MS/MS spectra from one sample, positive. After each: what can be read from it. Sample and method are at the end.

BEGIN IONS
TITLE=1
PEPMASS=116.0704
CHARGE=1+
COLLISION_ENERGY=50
70.0650 100 C4H8N+ (loss of CH2O2)
116.0704 19 C5H10NO2+ (precursor)
71.0684 3
END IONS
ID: Ion formula C5H10NO2+; adduct and structure open. Likely class: Carboxylic acids and derivatives. Possibly formed in the source. Confidence 1.00. Retention time: 6.3 min.

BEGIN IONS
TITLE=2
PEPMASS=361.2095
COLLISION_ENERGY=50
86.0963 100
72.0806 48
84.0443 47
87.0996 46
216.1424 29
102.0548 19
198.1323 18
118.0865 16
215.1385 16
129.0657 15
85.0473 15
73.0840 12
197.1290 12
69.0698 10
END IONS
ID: Small ions: 129.0657 C5H9N2O2+, 118.0865 C5H12NO2+, 102.0548 C4H8NO2+, 86.0963 C5H12N+, 84.0443 C4H6NO+, 72.0806 C4H10N+, 69.0698 C5H9+. Formula: undetermined. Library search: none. Retention time: 6.4 min.

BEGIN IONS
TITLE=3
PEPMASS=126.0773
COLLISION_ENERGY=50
109.0508 100 C4H5N4+ (loss of NH3)
126.0776 9 C4H8N5+ (precursor)
109.0741 4
70.0649 4
82.0400 3
END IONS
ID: C4H8N5+; most likely C4H7N5 as [M+H]+. No structure assigned. Likely class: Azoles. Confidence 0.86. Retention time: 6.4 min.
Possible structures for C4H7N5 [M+H]+ (probability): 4-amino-1H-imidazole-5-carboximidamide, N=C(N)c1[nH]cnc1N: 0.45 | something else: 0.55

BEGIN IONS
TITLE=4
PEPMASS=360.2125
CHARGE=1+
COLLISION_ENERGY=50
86.0963 100 C5H12N+
72.0806 58 C4H10N+
84.0442 51 C4H6NO+
102.0547 24 C4H8NO2+
215.1389 24 C10H19N2O3+
197.1289 19 C10H17N2O2+
129.0655 15 C5H9N2O2+
69.0696 12 C5H9+
118.0861 11 C5H12NO2+
183.1131 6 C9H15N2O2+
170.1176 6 C9H16NO2+
201.1233 5 C9H17N2O3+
55.0541 4
138.0916 3
END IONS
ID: Tentatively Glu-Val-Leu, CC(C)CC(NC(=O)C(NC(=O)C(N)CCC(=O)O)C(C)C)C(=O)O or a related isomer (C16H29N3O6, [M+H]+). Likely class: Polypeptides. Confidence 0.52. Retention time: 6.3 min.
Possible structures for C16H29N3O6 [M+H]+ (probability): Glu-Val-Ile, CCC(C)C(NC(=O)C(NC(=O)C(N)CCC(=O)O)C(C)C)C(=O)O: 0.30 | Glu-Val-Leu, CC(C)CC(NC(=O)C(NC(=O)C(N)CCC(=O)O)C(C)C)C(=O)O: 0.10 | something else: 0.60

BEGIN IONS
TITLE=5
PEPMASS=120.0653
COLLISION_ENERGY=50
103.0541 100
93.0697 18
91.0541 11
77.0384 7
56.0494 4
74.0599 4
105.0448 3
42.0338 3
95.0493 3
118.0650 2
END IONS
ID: Ion formula C4H10NO3+; adduct and structure open. The spectrum may be mixed. Retention time: 6.4 min.

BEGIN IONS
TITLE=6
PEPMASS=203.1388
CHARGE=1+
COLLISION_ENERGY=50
86.0963 100 C5H12N+
132.1018 9 C6H14NO2+ (loss of C3H5NO)
69.0699 8 C5H9+
END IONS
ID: C9H19N2O3+; most likely C9H18N2O3 as [M+H]+. No structure assigned. Confidence 0.99. Retention time: 6.4 min.
Possible structures for C9H18N2O3 [M+H]+ (probability): Ala-Ile, CCC(C)C(NC(=O)C(C)N)C(=O)O: 0.24 | Ala-Leu, CC(C)CC(NC(=O)C(C)N)C(=O)O: 0.04 | something else: 0.72

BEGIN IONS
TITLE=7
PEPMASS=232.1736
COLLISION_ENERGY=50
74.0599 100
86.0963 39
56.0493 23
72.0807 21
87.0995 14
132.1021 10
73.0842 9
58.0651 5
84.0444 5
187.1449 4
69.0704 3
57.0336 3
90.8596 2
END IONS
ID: Tentatively H-Ile-Val-OH, CCC(C)C(N)C(=O)NC(C(=O)O)C(C)C or a related isomer (C11H22N2O3, [M+H]+). Likely class: Carboxylic acids and derivatives. What was isolated is the M+1 isotope of that ion. Confidence 0.60. Retention time: 6.4 min.

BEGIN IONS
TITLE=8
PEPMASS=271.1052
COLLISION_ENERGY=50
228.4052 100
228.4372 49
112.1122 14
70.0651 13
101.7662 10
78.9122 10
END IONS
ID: Ion formula C10H20KN2O4+; adduct and structure open. This ion alone may not settle the call. Much of the strong signal is not assigned to this ion. Retention time: 6.4 min.

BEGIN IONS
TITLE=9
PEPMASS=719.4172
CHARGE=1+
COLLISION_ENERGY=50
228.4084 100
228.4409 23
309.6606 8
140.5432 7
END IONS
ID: Ion formula C32H59N6O12+; adduct and structure open. This scan alone may not settle the call. Much of the strong signal is not assigned to this ion. Retention time: 6.4 min.

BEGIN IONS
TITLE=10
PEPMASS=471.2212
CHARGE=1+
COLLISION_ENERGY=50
70.0650 100 C4H8N+
308.1574 63 C13H23N3NaO4+
471.2202 40 C22H32N4NaO6+ (precursor)
86.0966 25 C5H12N+
183.1496 23 C10H19N2O+
211.1043 17
138.0520 13 C5H9NNaO2+
72.0809 13 C4H10N+
211.1438 13 C11H19N2O2+
127.0868 10 C6H11N2O+
84.0805 7 C5H10N+
67.0186 7 C4H3O+
268.0479 6
END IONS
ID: C22H32N4NaO6+; most likely C22H32N4O6 as [M+Na]+. No structure assigned. Confidence 0.76. Retention time: 6.3 min.

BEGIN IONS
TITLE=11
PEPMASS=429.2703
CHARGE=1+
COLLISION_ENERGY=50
84.0807 100 C5H10N+
155.1183 65 C8H15N2O+
110.0963 54 C7H12N+
70.0651 40 C4H8N+
72.0807 30 C4H10N+
127.1231 26 C7H15N2+
58.0651 19 C3H8N+
86.0967 17 C5H12N+
98.0961 15 C6H12N+
389.2092 11
82.9095 11
218.9220 9
END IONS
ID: Tentatively H-Pro-Val-OH, CC(C)C(NC(=O)C1CCCN1)C(=O)O or a related isomer (C10H18N2O3, [2M+H]+). Likely class: Carboxylic acids and derivatives. This ion alone may not settle the call. Confidence 0.66. Retention time: 6.3 min.

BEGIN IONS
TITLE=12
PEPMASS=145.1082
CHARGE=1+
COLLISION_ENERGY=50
86.0599 100 C4H8NO+ (piece *CCCC(N)=O)
60.0555 14
128.0817 9 C5H10N3O+ (loss of NH3)
145.1084 8 C5H13N4O+ (precursor)
44.0129 6 CH2NO+
43.0541 5 C3H7+
41.0385 2
END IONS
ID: [M+H]+ of C5H12N4O, probably 4-guanidinobutanamide, NC(=O)CCCN=C(N)N. Confidence 0.82. Retention time: 6.4 min.
Possible structures for C5H12N4O [M+H]+ (probability): 4-guanidinobutanamide, NC(=O)CCCN=C(N)N: 0.82 | something else: 0.18

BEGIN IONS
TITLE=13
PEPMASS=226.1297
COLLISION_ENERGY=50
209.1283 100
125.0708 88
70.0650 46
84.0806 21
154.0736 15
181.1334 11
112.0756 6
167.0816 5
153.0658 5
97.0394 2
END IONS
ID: Small ions: 167.0816 C8H11N2O2+, 153.0658 C7H9N2O2+, 125.0708 C6H9N2O+, 84.0806 C5H10N+, 70.0650 C4H8N+. Formula: undetermined. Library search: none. The spectrum may be mixed. Retention time: 6.3 min.

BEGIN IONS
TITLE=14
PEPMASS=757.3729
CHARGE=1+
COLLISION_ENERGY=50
677.0583 100
553.9435 88
555.2866 87 C22H43N4O12+
377.9682 86 C7H7KN4O12+•
328.1045 86
END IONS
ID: Best ion formula, uncertain: C32H58KN6O12+. This ion alone may not settle the call. Confidence 0.89. Retention time: 6.4 min.

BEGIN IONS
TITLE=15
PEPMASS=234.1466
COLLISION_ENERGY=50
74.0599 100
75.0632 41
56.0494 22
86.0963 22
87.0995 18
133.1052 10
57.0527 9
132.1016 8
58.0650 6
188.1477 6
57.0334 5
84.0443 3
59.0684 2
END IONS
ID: Small ions: 132.1016 C6H14NO2+, 86.0963 C5H12N+, 74.0599 C3H8NO+, 58.0650 C3H8N+, 56.0494 C3H6N+. Formula: undetermined. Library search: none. The spectrum may be mixed. Retention time: 6.4 min.

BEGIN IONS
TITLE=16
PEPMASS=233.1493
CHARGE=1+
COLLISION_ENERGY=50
74.0599 100 C3H8NO+
86.0963 26 C5H12N+
56.0494 24 C3H6N+
132.1017 13 C6H14NO2+
187.1437 5 C9H19N2O2+ (loss of CH2O2)
58.0651 5 C3H8N+
57.0334 3
84.0445 3
END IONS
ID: C10H21N2O4+; most likely C10H20N2O4 as [M+H]+. No structure assigned. Likely class: Carboxylic acids and derivatives. Confidence 0.99. Retention time: 6.4 min.
Possible structures for C10H20N2O4 [M+H]+ (probability): Threonylleucine, CC(C)CC(NC(=O)C(N)C(C)O)C(=O)O: 0.30 | Thr-Ile, CCC(C)C(NC(=O)C(N)C(C)O)C(=O)O: 0.10 | something else: 0.60

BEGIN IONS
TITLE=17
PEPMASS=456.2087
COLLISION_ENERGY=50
70.0650 100 C4H8N+
187.1075 15 C8H15N2O3+
195.0764 9 C9H11N2O3+
127.0868 9 C6H11N2O+
86.0962 6 C5H12N+
155.0815 5 C7H11N2O2+
86.0600 5 C4H8NO+
72.0808 4 C4H10N+
84.0806 4 C5H10N+
84.0449 3
151.0333 3
END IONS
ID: Best ion formula, uncertain: C19H30N5O8+. Confidence 0.85. Retention time: 6.3 min.

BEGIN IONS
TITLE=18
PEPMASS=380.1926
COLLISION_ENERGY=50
110.0711 100 C5H8N3+
156.0765 47 C6H10N3O2+
86.0963 27 C5H12N+
84.0443 16 C4H6NO+
83.0605 6 C4H7N2+
95.0604 6 C5H7N2+
93.0446 6 C5H5N2+
197.1292 6 C10H17N2O2+
380.1931 3 C17H26N5O5+ (precursor)
END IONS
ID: Best ion formula, uncertain: C17H26N5O5+. Confidence 0.84. Retention time: 6.4 min.

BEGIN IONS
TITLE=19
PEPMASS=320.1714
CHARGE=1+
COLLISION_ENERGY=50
261.1232 100 C14H17N2O3+ (loss of CH5N3)
84.0807 51 C5H10N+
98.0600 40 C5H8NO+
233.1283 35 C13H17N2O2+ (loss of C2H5N3O)
110.0963 30 C7H12N+
320.1700 28 C15H22N5O3+ (precursor)
107.0490 28 C7H7O+
120.0807 26 C8H10N+
58.0650 23 C3H8N+
136.0754 19 C8H10NO+
70.0650 19 C4H8N+
216.1018 15 C13H14NO2+
85.0394 14 C3H5N2O+
173.1278 13 C8H17N2O2+
END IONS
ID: Tentatively N=C(N)NCCCC1NC(=O)C(Cc2ccc(O)cc2)NC1=O or a related isomer (C15H21N5O3, [M+H]+). Confidence 0.50. Retention time: 6.4 min.
Possible structures for C15H21N5O3 [M+H]+ (probability): N=C(N)NCCCC1NC(=O)C(Cc2ccc(O)cc2)NC1=O: 0.30 | something else: 0.70

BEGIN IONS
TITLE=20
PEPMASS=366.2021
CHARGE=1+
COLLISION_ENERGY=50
86.0963 100 C5H12N+
110.0712 97 C5H8N3+
223.1554 23
136.0759 18 C8H10NO+
182.0807 17 C9H12NO3+
178.1343 17 C10H16N3+
165.0545 16 C9H9O3+
157.1335 13 C8H17N2O+
251.1495 8
70.0654 7 C4H8N+
116.1033 7
123.0448 7 C7H7O2+
77.9632 6
169.0181 6
END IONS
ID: Tentatively Ile-Ala-Tyr, CCC(C)C(N)C(=O)NC(C)C(=O)NC(Cc1ccc(O)cc1)C(=O)O or a related isomer (C18H27N3O5, [M+H]+). Likely class: Polypeptides. Confidence 0.52. Retention time: 6.5 min.
Possible structures for C18H27N3O5 [M+H]+ (probability): Leu-Ala-Tyr, CC(C)CC(N)C(=O)NC(C)C(=O)NC(Cc1ccc(O)cc1)C(=O)O: 0.16 | Ile-Ala-Tyr, CCC(C)C(N)C(=O)NC(C)C(=O)NC(Cc1ccc(O)cc1)C(=O)O: 0.10 | something else: 0.74

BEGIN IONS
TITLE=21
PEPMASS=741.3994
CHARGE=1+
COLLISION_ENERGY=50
382.1951 100 C16H29N3NaO6+
283.1261 33 C11H20N2NaO5+
253.1532 11 C11H19N5O2+•
170.0439 7
543.4631 6
137.1813 6
END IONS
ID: Best ion formula, uncertain: C32H58N6NaO12+. Confidence 0.78. Retention time: 6.4 min.

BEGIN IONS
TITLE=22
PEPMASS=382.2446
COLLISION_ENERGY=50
110.0712 100 C5H8N3+
283.1264 94 C11H17N5O4+•
253.1520 31
170.0421 28
86.0962 17 C5H12N+
152.0316 16
251.1512 14 C14H21NO3+•
265.1154 11
124.0371 11 C4H4N4O+•
269.1622 11 C14H23NO4+•
365.1685 10
140.0689 10
178.1337 9 C10H16N3+
234.1232 9 C12H16N3O2+
END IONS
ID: Tentatively CCC(C)C(N)C(=O)NC(Cc1cnc[nH]1)C(=O)NC(CC(C)C)C(=O)O or a related isomer (C18H31N5O4, [M+H]+). Likely class: Polypeptides. Confidence 0.51. The spectrum may be mixed. Retention time: 6.4 min.

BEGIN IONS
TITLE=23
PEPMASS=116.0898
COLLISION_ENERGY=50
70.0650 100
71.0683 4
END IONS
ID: Ion formula C5H11N2O+; adduct and structure open. Likely class: Carboxylic acids and derivatives. What was isolated is the M+1 isotope of that ion. Confidence 0.98. The spectrum may be mixed. Retention time: 6.4 min.

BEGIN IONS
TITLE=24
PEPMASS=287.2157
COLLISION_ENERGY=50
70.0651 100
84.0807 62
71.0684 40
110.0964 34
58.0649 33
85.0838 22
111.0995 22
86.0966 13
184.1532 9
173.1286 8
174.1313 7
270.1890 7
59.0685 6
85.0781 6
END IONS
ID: C14H28N3O3+; most likely C14H27N3O3 as [M+H]+. No structure assigned. Likely class: Carboxylic acids and derivatives. What was isolated is the M+1 isotope of that ion. Confidence 0.90. The spectrum may be mixed. Retention time: 6.3 min.

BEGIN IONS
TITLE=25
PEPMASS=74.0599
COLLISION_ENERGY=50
56.0494 100 C3H6N+ (loss of H2O)
74.0599 98 C3H8NO+ (precursor)
57.0334 48 C3H5O+ (loss of NH3)
42.9196 2
END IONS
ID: Ion formula C3H8NO+; adduct and structure open. Possibly formed in the source. Confidence 1.00. Retention time: 6.4 min.

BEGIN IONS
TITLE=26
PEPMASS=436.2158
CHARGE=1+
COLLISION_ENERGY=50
436.2145 100 C18H31N5NaO6+ (precursor)
365.1806 95
268.1282 29 C12H18N3O4+
227.7896 11
184.9391 10
END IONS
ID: C18H31N5NaO6+; most likely C18H31N5O6 as [M+Na]+. No structure assigned. This scan alone may not settle the call. Confidence 0.91. Retention time: 6.3 min.
Possible structures for C18H31N5O6 [M+Na]+ (probability): CC(N)C(=O)NC(C(=O)NCC(=O)N1CCCC1C(=O)NC(C)C(=O)O)C(C)C: 0.39 | something else: 0.61

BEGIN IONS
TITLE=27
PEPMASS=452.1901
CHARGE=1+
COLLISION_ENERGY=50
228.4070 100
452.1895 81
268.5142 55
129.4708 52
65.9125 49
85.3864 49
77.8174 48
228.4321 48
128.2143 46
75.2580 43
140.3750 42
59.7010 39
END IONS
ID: Ion formula C18H31KN5O6+; adduct and structure open. This ion alone may not settle the call. Much of the strong signal is not assigned to this ion. Retention time: 6.3 min.

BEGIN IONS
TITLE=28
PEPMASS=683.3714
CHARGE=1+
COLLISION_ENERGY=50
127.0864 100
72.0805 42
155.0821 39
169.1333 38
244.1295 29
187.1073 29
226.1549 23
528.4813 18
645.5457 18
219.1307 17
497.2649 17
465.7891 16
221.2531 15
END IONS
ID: Small ions: 169.1333 C9H17N2O+, 127.0864 C6H11N2O+, 72.0805 C4H10N+. Formula: undetermined. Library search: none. Retention time: 6.3 min.

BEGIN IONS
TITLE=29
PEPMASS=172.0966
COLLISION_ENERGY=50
84.0806 100 C5H10N+ (loss of C3H4O3)
172.0968 8 C8H14NO3+ (precursor)
126.1012 7
81.0699 2
END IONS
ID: C8H14NO3+; most likely C8H13NO3 as [M+H]+. No structure assigned. Confidence 0.88. Retention time: 6.3 min.

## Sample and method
Sample origin: Escherichia coli
Acquired on: Thermo Orbitrap Exploris 240
Sample: time: 2 h; strain: clinical isolate; material: culture supernatant; treatment: untreated growth control; timepoint: 2h
Study: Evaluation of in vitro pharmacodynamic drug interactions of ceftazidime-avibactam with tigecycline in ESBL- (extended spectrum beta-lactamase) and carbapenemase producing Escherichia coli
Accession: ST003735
